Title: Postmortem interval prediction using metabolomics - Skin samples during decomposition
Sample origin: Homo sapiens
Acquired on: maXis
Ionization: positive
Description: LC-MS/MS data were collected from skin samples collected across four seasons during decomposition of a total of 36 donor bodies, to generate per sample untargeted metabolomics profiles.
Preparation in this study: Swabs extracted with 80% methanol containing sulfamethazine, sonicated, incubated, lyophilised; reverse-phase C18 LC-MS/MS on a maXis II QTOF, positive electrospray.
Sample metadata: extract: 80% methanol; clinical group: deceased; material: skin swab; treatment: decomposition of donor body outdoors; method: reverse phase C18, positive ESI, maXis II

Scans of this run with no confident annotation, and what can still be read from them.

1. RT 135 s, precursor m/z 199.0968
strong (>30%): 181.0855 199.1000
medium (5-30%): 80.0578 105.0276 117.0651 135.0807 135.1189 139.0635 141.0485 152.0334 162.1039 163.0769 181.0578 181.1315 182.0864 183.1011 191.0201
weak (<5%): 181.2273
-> Ion C10H15O4+, likely [M+H]+ of C10H14O4; structure open. This scan alone may not settle the call. Confidence 0.76.
Assigned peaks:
- m/z 181.0855 C10H13O3+
- m/z 163.0769 C10H11O2+
- m/z 135.0807 C9H11O+

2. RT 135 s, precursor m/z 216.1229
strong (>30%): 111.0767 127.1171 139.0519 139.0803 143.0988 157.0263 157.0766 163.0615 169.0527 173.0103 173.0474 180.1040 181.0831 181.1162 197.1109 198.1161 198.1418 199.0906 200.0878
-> Best ion formula, uncertain: C10H18NO4+. This scan alone may not settle the call.

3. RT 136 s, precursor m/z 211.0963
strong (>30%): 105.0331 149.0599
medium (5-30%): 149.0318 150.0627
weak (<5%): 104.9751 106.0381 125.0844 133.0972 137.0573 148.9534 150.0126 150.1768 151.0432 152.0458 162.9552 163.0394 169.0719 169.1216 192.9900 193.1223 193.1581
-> [M+H]+ of C11H14O4, probably 2-(2-Hydroxyethoxy)ethyl benzoate, O=C(OCCOCCO)c1ccccc1. This scan alone may not settle the call. Confidence 0.76.
Possible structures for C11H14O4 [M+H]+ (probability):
- 2-(2-Hydroxyethoxy)ethyl benzoate, O=C(OCCOCCO)c1ccccc1, p=76%
- none of these, p=24%
Assigned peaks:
- m/z 149.0599 C9H9O2+ (piece *CCOC(=O)c1ccccc1)
- m/z 105.0331 C7H5O+ benzoyl

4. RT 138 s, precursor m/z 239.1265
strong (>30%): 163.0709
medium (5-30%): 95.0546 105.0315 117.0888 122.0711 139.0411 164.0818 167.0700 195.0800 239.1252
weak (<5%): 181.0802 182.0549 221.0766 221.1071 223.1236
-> Composition C13H19O4+; not identified further. This scan alone may not settle the call. Much of the strong signal is not assigned to this ion.

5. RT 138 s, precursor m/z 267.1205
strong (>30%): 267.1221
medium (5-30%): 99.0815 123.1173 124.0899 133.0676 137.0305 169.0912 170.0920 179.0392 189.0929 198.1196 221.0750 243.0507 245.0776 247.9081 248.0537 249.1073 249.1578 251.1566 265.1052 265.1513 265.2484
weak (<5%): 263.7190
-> Best ion formula, uncertain: C14H19O5+. This scan alone may not settle the call.

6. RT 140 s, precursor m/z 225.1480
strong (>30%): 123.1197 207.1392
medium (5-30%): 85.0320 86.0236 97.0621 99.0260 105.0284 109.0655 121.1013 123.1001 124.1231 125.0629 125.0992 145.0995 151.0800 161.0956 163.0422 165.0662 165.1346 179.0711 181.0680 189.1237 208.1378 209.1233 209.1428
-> Neutral losses: H2O to 207.1392.

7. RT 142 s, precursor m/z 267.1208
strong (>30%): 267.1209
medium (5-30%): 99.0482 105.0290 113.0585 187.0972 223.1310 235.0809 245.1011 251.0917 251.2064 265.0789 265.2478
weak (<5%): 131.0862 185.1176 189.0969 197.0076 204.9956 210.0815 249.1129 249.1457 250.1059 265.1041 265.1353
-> Best ion formula, uncertain: C14H19O5+. This scan alone may not settle the call.

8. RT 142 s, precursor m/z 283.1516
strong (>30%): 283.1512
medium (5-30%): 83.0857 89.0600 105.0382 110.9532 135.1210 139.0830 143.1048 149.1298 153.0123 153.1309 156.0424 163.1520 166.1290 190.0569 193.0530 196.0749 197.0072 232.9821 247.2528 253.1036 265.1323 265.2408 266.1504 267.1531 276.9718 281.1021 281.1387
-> Best ion formula, uncertain: C15H23O5+. This scan alone may not settle the call.

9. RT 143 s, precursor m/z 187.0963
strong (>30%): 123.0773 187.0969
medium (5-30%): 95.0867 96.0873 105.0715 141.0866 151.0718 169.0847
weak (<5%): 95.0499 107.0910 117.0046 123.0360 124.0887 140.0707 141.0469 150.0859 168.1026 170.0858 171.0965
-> Composition C9H15O4+; not identified further. This scan alone may not settle the call.

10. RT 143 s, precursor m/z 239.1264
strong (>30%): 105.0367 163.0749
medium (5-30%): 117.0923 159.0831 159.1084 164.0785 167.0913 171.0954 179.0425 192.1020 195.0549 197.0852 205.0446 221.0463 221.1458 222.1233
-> Ion C13H19O4+, likely [M+H]+ of C13H18O4; structure open. Likely class: Benzene and substituted derivatives. This scan alone may not settle the call. Confidence 0.93.
Possible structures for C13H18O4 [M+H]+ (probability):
- 1-(2-hydroxypropoxy)propan-2-yl benzoate, CC(O)COCC(C)OC(=O)c1ccccc1, p=17%
- 1-(1-hydroxypropan-2-yloxy)propan-2-yl benzoate, CC(CO)OCC(C)OC(=O)c1ccccc1, p=8%
- 2-(2-hydroxypropoxy)propyl benzoate, CC(O)COC(C)COC(=O)c1ccccc1, p=8%
- 3-(3-hydroxypropoxy)propyl benzoate, O=C(OCCCOCCCO)c1ccccc1, p=5%
- 2-(1-hydroxypropan-2-yloxy)propyl benzoate, CC(CO)OC(C)COC(=O)c1ccccc1, p=4%
- none of these, p=58%
Assigned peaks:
- m/z 163.0749 C10H11O2+
- m/z 117.0923 C6H13O2+

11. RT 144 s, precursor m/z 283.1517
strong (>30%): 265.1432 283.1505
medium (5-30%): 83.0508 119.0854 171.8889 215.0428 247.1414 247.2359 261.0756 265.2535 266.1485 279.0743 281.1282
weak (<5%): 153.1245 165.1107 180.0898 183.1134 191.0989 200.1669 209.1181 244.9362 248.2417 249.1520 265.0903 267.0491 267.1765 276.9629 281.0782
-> Neutral losses: H2O to 265.1432. Fragments with one fitting formula: 83.0508 C5H7O+.

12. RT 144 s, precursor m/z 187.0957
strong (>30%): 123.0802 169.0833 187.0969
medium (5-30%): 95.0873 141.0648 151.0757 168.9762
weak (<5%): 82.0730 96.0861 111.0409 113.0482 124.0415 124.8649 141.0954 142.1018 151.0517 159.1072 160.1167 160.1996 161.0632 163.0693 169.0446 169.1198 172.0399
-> Ion C9H15O4+, likely [M+H]+ of C9H14O4; structure open. This scan alone may not settle the call. Confidence 0.91.
Assigned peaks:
- m/z 187.0969 C9H15O4+ (precursor)
- m/z 151.0757 C9H11O2+
- m/z 123.0802 C8H11O+
- m/z 95.0873 C7H11+

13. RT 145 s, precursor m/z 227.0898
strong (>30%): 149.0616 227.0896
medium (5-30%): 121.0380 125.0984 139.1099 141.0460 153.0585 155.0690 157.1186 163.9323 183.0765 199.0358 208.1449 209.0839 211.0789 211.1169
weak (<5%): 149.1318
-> Composition C11H15O5+; not identified further. This scan alone may not settle the call.

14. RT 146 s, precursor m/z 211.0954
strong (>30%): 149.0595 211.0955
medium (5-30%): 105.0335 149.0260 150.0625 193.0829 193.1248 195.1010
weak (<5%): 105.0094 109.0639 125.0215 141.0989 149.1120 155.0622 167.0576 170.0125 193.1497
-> [M+H]+ of C11H14O4, probably 2-(2-Hydroxyethoxy)ethyl benzoate, O=C(OCCOCCO)c1ccccc1. Likely class: Benzene and substituted derivatives. This scan alone may not settle the call. Confidence 0.77.
Possible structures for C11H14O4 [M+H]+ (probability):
- 2-(2-Hydroxyethoxy)ethyl benzoate, O=C(OCCOCCO)c1ccccc1, p=77%
- none of these, p=23%
Assigned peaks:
- m/z 211.0955 C11H15O4+ (precursor)
- m/z 149.0595 C9H9O2+ (piece *CCOC(=O)c1ccccc1)
- m/z 109.0639 C7H9O+
- m/z 105.0335 C7H5O+ benzoyl

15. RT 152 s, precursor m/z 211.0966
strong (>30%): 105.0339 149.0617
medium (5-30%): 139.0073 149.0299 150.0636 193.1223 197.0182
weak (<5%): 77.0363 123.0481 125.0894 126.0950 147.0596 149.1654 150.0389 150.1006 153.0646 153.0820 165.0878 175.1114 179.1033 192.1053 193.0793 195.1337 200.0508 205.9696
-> Composition C11H15O4+; not identified further. This scan alone may not settle the call. Much of the strong signal is not assigned to this ion.

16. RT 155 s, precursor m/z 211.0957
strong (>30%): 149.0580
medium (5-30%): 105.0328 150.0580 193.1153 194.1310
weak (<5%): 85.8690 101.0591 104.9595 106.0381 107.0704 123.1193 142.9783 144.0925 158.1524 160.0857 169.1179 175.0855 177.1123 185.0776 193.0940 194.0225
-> Composition C11H15O4+; not identified further. This scan alone may not settle the call. Much of the strong signal is not assigned to this ion.

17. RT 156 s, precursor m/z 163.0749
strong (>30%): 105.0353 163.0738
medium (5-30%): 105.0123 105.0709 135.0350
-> Ion C10H11O2+, likely [M+H]+ of C10H10O2; structure open. Confidence 0.78.
Possible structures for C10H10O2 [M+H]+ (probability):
- Benzoylacetone, CC(=O)CC(=O)c1ccccc1, p=7%
- Allyl benzoate, C=CCOC(=O)c1ccccc1, p=7%
- [6-(2-methoxyethenyl)cyclohexa-2,4-dien-1-ylidene]methanone, COC=CC1C=CC=CC1=C=O, p=7%
- 1-(7-methoxycyclohepta-1,3,4,6-tetraen-1-yl)ethanone, COC1=CC=C=CC=C1C(C)=O, p=5%
- 1-hexa-1,3,5-triynoxybutan-2-ol, C#CC#CC#COCC(O)CC, p=4%
- none of these, p=70%
Assigned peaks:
- m/z 163.0738 C10H11O2+ (precursor)
- m/z 105.0709 C8H9+
- m/z 105.0353 C7H5O+

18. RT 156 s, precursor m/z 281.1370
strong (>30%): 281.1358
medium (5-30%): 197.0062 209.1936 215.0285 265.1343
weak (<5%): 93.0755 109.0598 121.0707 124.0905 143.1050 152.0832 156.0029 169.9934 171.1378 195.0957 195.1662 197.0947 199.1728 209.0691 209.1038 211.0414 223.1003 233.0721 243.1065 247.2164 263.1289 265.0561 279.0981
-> Best ion formula, uncertain: C13H22NaO5+. Another ion of the same compound would help confirm this.

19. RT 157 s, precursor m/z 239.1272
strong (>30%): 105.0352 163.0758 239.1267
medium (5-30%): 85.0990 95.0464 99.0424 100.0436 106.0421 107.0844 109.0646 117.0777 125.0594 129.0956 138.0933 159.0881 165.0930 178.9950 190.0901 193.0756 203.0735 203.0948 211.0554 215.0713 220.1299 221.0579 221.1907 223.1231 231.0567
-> Best ion formula, uncertain: C13H19O4+. Confidence 0.54.
Assigned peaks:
- m/z 239.1267 C13H19O4+ (precursor)
- m/z 163.0758 C10H11O2+
- m/z 125.0594 C7H9O2+
- m/z 109.0646 C7H9O+
- m/z 107.0844 C8H11+
- m/z 105.0352 C7H5O+
- m/z 99.0424 C5H7O2+
